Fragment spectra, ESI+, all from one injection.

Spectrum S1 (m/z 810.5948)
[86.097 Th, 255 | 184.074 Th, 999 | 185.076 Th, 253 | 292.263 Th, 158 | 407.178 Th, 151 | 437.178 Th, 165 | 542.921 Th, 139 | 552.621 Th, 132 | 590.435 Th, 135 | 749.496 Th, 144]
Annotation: Tentatively the lipid PC 38:4 (C46H84NO8P, [M+H]+). Confidence 0.57. It comes off at 6.9 min.
Fragment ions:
- 86.097: C5H12N+
- 292.263: C19H34NO+

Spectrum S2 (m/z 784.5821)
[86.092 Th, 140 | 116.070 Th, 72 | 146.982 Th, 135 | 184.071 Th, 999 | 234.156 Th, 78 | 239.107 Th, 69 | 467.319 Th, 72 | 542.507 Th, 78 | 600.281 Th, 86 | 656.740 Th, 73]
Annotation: Likely the lipid PC 36:3 (C44H82NO8P, [M+H]+). Confidence 0.74. It comes off at 7.0 min.
Fragment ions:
- 116.070: C5H10NO2+
- 239.107: C16H15O2+

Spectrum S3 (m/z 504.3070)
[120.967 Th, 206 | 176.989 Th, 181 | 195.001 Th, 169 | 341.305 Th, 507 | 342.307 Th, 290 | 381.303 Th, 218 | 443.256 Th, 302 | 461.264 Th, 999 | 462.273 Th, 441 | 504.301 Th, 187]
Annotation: Ion formula probably C23H48NNaO7P+. Likely class: Glycerophospholipids. Confidence 0.84. It comes off at 7.3 min.
Fragment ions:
- 120.967: C2H2O4P+
- 195.001: C3H9NaO6P+
- 341.305: C21H41O3+
- 461.264: C21H43NaO7P+ loss of C2H5N
- 504.301: precursor

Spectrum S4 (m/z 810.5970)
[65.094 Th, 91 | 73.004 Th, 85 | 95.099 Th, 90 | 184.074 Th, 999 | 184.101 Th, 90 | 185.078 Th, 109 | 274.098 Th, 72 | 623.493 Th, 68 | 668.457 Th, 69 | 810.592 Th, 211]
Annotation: Ion C46H85NO8P+, likely [M+H]+ of C46H84NO8P; structure open. Likely class: Glycerophospholipids. Confidence 0.83. It comes off at 7.5 min.
Fragment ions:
- 623.493: C34H72O7P+
- 668.457: C37H67NO7P+
- 810.592: precursor

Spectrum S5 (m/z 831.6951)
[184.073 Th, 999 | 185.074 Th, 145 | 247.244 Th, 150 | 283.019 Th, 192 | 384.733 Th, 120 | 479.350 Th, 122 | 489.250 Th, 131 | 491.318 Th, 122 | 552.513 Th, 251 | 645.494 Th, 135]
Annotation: Ion formula probably C47H96N2O7P+. A better scan would help confirm this. Confidence 0.74. It comes off at 7.5 min.
Fragment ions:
- 479.350: C25H52O6P+
- 645.494: C35H70N2O6P+

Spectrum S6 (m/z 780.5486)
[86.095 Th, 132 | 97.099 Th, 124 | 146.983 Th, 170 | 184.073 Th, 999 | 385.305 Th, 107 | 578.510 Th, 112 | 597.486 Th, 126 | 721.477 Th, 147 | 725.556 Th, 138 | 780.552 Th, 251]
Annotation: Ion formula probably C44H79NO8P+. Confidence 0.57. It comes off at 7.7 min.
Fragment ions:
- 146.983: C4H4O4P+
- 385.305: C26H41O2+
- 578.510: C36H68NO4+
- 721.477: C41H70O8P+ loss of C3H9N
- 780.552: precursor

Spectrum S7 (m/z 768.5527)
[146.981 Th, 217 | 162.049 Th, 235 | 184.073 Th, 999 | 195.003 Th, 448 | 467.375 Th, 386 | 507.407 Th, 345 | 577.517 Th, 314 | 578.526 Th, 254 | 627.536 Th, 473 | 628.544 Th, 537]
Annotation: Ion formula probably C43H79NO8P+. Likely class: Glycerophospholipids. Confidence 0.82. It comes off at 7.8 min.
Fragment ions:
- 577.517: C37H69O4+
- 627.536: C41H71O4+

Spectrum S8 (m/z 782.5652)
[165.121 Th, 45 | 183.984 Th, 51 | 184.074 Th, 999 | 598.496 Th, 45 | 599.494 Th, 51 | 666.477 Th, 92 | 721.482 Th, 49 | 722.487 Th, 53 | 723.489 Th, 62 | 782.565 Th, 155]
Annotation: Likely the lipid PC 36:4 (C44H80NO8P, [M+H]+). Confidence 0.76. It comes off at 7.8 min.
Fragment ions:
- 723.489: C41H72O8P+ loss of C3H9N
- 782.565: precursor

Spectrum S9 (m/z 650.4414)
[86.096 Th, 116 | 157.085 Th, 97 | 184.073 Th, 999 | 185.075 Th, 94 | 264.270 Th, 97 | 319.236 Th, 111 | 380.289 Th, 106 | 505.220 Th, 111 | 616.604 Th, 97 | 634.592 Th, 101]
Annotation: Tentatively the lipid PC 25:1;O (C33H64NO9P, [M+H]+). Confidence 0.57. It comes off at 7.8 min.
Fragment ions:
- 86.096: C5H12N+
- 157.085: C8H13O3+
- 319.236: C17H36O3P+
- 380.289: C19H43NO4P+

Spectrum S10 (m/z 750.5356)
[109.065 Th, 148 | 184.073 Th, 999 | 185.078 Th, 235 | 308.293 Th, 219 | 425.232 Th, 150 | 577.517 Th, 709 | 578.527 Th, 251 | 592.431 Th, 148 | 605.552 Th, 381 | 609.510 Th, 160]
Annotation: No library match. Formula: undetermined. It comes off at 7.8 min.

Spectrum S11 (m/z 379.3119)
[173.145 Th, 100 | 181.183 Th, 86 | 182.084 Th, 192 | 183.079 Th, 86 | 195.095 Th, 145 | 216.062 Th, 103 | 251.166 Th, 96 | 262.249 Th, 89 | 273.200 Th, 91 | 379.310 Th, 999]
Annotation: Ion formula probably C24H40N2Na+. A better scan would help confirm this. It comes off at 7.9 min.

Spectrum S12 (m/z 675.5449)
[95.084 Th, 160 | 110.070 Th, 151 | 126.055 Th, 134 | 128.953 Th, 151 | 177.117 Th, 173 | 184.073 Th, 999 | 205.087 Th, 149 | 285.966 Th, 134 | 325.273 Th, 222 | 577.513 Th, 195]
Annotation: Likely the lipid SM 32:1;O2 (C37H75N2O6P, [M+H]+). It comes off at 8.1 min.

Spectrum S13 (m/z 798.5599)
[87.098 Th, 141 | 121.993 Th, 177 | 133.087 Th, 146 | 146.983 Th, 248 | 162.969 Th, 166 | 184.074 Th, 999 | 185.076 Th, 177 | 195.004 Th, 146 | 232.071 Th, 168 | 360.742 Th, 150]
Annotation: Ion formula probably C44H81NO9P+. A better scan would help confirm this. Confidence 0.72. It comes off at 8.1 min.
Fragment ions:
- 146.983: C4H4O4P+
- 195.004: C5H8O6P+
- 232.071: C9H15NO4P+

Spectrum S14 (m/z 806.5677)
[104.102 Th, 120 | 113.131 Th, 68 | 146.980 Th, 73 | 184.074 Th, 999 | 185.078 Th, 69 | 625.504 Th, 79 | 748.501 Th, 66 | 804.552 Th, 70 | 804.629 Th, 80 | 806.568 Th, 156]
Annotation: Likely the lipid PC 38:6 (C46H80NO8P, [M+H]+). Confidence 0.74. It comes off at 8.1 min.
Fragment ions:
- 113.131: C8H17+
- 806.568: precursor

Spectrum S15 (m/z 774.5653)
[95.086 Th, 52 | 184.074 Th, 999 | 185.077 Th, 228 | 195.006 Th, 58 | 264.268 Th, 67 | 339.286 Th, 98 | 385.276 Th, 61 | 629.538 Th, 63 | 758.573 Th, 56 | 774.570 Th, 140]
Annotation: Ion C42H81NO9P+, likely [M+H]+ of C42H80NO9P; structure open. Likely class: Glycerophospholipids. Confidence 0.74. It comes off at 8.3 min.
Fragment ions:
- 95.086: C7H11+
- 264.268: C18H34N+
- 339.286: C21H39O3+
- 774.570: precursor

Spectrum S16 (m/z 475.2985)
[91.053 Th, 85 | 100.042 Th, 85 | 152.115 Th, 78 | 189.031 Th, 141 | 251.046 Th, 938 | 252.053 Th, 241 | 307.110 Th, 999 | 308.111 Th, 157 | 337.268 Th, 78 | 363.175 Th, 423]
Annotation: Tentatively bis(2,4-ditert-butylphenyl) hydrogen phosphate, CC(C)(C)c1ccc(OP(=O)(O)Oc2ccc(C(C)(C)C)cc2C(C)(C)C)c(C(C)(C)C)c1 (C28H43O4P, [M+H]+). Likely class: Organic phosphoric acids and derivatives. Confidence 0.66. It comes off at 8.3 min.
Ranked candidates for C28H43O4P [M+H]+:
- bis(2,4-ditert-butylphenyl) hydrogen phosphate, CC(C)(C)c1ccc(OP(=O)(O)Oc2ccc(C(C)(C)C)cc2C(C)(C)C)c(C(C)(C)C)c1 0.66
- something else 0.34
Fragment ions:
- 91.053: C7H7+
- 189.031: C7H10O4P+
- 307.110: C16H20O4P+

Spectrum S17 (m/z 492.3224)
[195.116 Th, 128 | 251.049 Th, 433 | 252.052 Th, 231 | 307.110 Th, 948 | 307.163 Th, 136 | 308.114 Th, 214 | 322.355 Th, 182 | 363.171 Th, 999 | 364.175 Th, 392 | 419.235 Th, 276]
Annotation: Ion formula probably C28H47NO4P+. Another ion of the same compound would help confirm this. Confidence 0.52. It comes off at 8.4 min.
Fragment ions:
- 195.116: C15H15+
- 307.110: C16H20O4P+
- 363.171: C20H28O4P+
- 419.235: C24H36O4P+ loss of C4H11N

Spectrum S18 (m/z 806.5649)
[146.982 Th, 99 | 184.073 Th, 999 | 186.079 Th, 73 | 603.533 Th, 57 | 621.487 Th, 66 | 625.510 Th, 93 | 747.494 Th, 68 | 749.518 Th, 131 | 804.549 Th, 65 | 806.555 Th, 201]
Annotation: Likely the lipid PC 38:6 (C46H80NO8P, [M+H]+). Confidence 0.74. It comes off at 8.5 min.
Fragment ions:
- 146.982: C4H4O4P+
- 603.533: C39H71O4+
- 747.494: C43H72O8P+ loss of C3H9N

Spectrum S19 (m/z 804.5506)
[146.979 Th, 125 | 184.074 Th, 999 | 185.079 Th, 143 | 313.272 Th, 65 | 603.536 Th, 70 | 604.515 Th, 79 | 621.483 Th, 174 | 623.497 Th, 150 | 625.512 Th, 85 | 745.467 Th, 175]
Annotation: Likely the lipid PC 38:7 (C46H78NO8P, [M+H]+). Confidence 0.81. It comes off at 8.5 min.
Fragment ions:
- 313.272: C19H37O3+
- 603.536: C39H71O4+

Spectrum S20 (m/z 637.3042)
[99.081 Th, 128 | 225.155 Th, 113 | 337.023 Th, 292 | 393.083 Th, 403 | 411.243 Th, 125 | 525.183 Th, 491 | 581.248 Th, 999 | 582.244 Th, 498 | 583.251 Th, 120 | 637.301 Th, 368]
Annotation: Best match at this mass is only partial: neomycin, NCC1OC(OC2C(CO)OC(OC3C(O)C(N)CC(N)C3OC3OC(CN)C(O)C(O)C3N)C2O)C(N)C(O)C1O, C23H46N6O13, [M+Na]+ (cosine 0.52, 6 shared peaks). Formula: undetermined. Low-mass fragments fit 99.081 C6H11O+. It comes off at 8.6 min.

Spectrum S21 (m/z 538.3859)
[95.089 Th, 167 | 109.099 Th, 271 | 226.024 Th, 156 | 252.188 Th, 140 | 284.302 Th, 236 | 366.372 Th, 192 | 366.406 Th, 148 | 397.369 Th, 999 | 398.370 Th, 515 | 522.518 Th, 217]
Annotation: Ion formula probably C27H57NO7P+. It comes off at 8.7 min.

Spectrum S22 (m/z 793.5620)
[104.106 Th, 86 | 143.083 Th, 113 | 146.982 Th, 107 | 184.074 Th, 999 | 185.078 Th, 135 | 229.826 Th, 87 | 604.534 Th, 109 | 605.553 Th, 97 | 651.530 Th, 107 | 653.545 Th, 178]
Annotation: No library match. Formula: undetermined. Low-mass fragments fit 104.106 C5H14NO+. It comes off at 8.8 min.

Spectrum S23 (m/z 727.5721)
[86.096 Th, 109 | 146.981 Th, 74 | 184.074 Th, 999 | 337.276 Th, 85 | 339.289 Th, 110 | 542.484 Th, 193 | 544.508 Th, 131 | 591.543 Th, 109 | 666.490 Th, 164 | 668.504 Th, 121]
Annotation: Tentatively the lipid SM 36:3;O2 (C41H79N2O6P, [M+H]+). Confidence 0.65. It comes off at 8.8 min.
Fragment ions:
- 86.096: C5H12N+
- 544.508: C36H66NO2+
- 668.504: C38H71NO6P+ loss of C3H9N

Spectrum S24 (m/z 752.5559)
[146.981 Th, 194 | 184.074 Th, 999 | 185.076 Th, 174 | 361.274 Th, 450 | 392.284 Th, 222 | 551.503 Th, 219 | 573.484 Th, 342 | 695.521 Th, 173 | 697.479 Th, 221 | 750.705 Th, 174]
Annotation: Ion formula probably C43H79NO7P+. Confidence 0.57. It comes off at 8.9 min.
Fragment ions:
- 361.274: C23H37O3+
- 551.503: C35H67O4+
- 573.484: C37H65O4+

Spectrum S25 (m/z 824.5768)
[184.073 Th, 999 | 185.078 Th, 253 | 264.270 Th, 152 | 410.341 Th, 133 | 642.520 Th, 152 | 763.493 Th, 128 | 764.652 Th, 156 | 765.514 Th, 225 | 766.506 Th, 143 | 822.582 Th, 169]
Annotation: Tentatively the lipid PC 38:5;O (C46H82NO9P, [M+H]+). Confidence 0.64. It comes off at 9.0 min.

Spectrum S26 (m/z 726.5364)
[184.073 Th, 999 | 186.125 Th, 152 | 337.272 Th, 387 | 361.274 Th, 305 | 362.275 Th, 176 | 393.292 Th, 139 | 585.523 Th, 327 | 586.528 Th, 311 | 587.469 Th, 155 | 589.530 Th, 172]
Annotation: Ion formula probably C41H77NO7P+. A better scan would help confirm this. Confidence 0.62. It comes off at 9.4 min.
Fragment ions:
- 337.272: C21H37O3+
- 361.274: C23H37O3+
- 585.523: C39H69O3+
- 586.528: C35H73NO3P+
- 589.530: C35H74O4P+

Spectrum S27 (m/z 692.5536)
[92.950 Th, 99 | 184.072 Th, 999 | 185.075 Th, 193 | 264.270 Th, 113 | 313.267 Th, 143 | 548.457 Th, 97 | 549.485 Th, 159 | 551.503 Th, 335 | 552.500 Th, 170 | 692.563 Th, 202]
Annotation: Tentatively the lipid PC O-30:0 (C38H78NO7P, [M+H]+). Confidence 0.57. It comes off at 9.4 min.
Fragment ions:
- 264.270: C18H34N+
- 549.485: C35H65O4+
- 551.503: C35H67O4+
- 552.500: C34H66NO4+
- 692.563: precursor

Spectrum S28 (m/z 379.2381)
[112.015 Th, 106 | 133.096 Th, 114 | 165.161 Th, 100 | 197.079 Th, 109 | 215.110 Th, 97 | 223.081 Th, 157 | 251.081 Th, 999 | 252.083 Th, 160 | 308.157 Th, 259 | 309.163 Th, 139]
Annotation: Ion C24H31N2O2+, likely [M+H]+ of C24H30N2O2; structure open. Likely class: Anthracenes. Confidence 0.81. It comes off at 9.5 min.
Ranked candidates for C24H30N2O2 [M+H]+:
- 1,4-bis(pentylamino)anthracene-9,10-dione, CCCCCNc1ccc(NCCCCC)c2c1C(=O)c1ccccc1C2=O 0.19
- CCCCCNc1ccc(NCCC(C)C)c2c1C(=O)c1ccccc1C2=O (in silico) 0.05
- CCCCNc1ccc(N(C)CCC(C)C)c2c1C(=O)c1ccccc1C2=O (in silico) 0.03
- something else 0.73
Fragment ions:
- 133.096: C5H13N2O2+
- 251.081: C15H11N2O2+

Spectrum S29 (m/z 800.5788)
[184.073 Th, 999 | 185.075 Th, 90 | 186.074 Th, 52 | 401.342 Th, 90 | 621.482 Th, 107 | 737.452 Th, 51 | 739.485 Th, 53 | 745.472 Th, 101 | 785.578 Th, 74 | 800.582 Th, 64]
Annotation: Ion C44H83NO9P+, likely [M+H]+ of C44H82NO9P; structure open. Likely class: Glycerophospholipids. Confidence 0.81. It comes off at 9.5 min.
Fragment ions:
- 186.074: C8H12NO4+
- 401.342: C27H45O2+
- 800.582: precursor

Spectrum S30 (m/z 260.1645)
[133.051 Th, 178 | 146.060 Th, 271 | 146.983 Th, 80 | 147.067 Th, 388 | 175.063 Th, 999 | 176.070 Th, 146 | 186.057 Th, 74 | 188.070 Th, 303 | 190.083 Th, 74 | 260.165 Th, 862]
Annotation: Ion C16H22NO2+, likely [M+H]+ of C16H21NO2; structure open. Confidence 0.73. It comes off at 9.6 min.
Ranked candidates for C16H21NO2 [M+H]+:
- 2-heptyl-3-hydroxy-4(1H)-Quinolone, CCCCCCCc1nc2ccccc2c(O)c1O 0.18
- something else 0.82
Fragment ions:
- 146.060: C9H8NO+
- 176.070: C10H10NO2+ loss of C6H12
- 188.070: C11H10NO2+ loss of C5H12
- 260.165: precursor

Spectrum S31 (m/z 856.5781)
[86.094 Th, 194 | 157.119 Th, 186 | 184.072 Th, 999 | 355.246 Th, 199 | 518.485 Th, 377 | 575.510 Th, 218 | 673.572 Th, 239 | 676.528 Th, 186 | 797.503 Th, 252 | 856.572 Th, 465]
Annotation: Ion formula probably C48H84NNaO8P+. Another ion of the same compound would help confirm this. Confidence 0.83. It comes off at 9.7 min.
Fragment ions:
- 797.503: C45H75NaO8P+ loss of C3H9N
- 856.572: precursor

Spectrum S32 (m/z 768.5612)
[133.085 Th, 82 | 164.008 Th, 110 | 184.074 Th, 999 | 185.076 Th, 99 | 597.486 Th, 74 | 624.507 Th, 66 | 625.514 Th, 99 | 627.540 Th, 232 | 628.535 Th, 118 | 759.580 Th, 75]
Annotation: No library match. Formula: undetermined. Mass differences fit C2H8NO4P to 627.540. It comes off at 9.9 min.

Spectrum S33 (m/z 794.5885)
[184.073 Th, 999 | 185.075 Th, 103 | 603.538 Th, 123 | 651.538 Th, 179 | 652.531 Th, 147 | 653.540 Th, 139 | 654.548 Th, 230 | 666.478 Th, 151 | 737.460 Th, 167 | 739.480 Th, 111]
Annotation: Ion formula probably C42H85NO10P+. Confidence 0.55. It comes off at 9.9 min.
Fragment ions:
- 603.538: C39H71O4+
- 653.540: C36H78O7P+

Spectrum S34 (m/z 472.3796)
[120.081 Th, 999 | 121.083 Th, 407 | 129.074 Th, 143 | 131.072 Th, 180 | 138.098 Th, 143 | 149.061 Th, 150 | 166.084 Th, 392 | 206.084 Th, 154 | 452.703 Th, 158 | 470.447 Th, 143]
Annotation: Ion formula probably C30H50NO3+. A better scan would help confirm this. It comes off at 9.9 min.

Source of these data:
Source given for the study: Homo sapiens
Acquired on: maXis
Preparation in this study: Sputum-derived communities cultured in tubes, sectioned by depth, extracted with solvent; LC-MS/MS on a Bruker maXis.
Material: sputum culture section
Treatment: untreated
Study: 3D WinCF Tubes
